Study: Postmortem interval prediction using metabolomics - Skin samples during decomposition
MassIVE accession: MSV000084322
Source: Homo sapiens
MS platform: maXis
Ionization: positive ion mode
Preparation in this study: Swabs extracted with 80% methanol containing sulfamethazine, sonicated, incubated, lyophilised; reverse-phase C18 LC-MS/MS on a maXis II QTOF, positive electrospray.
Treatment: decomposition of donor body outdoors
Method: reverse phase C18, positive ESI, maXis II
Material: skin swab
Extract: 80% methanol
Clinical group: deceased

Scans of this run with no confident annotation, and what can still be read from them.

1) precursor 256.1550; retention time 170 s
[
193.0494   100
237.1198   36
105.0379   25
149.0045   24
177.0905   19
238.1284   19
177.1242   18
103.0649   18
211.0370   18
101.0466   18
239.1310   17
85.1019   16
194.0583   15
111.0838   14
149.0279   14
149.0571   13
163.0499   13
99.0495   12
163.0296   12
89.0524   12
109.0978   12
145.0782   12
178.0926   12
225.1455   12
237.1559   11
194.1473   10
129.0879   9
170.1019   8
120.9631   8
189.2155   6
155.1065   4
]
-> Losses from the precursor: NH3 to 239.1310. Fragments with one fitting formula: 85.1019 C6H13+.

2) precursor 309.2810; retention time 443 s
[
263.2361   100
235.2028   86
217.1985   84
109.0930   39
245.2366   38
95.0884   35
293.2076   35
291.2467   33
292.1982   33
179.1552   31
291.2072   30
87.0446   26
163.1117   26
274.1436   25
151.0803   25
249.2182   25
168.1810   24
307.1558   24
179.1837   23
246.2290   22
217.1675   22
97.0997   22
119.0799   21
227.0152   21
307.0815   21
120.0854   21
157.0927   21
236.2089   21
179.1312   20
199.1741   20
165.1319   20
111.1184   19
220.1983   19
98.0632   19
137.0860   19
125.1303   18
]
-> Ion formula probably C20H37O2+. A better scan would help confirm this. Much of the strong signal is not assigned to this ion.

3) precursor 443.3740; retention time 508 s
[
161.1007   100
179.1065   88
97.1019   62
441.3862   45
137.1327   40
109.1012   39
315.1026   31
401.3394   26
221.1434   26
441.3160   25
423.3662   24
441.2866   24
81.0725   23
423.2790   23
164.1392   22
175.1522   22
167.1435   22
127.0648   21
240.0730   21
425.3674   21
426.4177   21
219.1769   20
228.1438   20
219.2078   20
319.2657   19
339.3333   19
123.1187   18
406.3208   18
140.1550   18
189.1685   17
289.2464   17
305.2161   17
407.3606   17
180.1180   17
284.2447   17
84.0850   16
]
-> Losses from the precursor: H2O to 425.3674, HF to 423.3662. Fragments with one fitting formula: 123.1187 C9H15+, 97.1019 C7H13+.

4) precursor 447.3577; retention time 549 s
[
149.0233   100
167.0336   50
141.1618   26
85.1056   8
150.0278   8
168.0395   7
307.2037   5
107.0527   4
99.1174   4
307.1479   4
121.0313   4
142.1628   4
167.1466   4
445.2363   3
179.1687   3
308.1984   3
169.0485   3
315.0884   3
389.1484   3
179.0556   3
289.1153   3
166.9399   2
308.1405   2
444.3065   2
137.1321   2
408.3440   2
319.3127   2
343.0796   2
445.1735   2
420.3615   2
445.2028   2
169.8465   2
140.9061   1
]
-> Ion formula probably C30H48NaO+. This ion alone may not settle the call. Much of the strong signal is not assigned to this ion.

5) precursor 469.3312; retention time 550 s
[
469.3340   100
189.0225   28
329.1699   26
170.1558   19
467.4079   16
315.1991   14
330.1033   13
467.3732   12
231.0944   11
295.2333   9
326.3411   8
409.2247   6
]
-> Ion formula probably C28H46NaO4+. This ion alone may not settle the call.
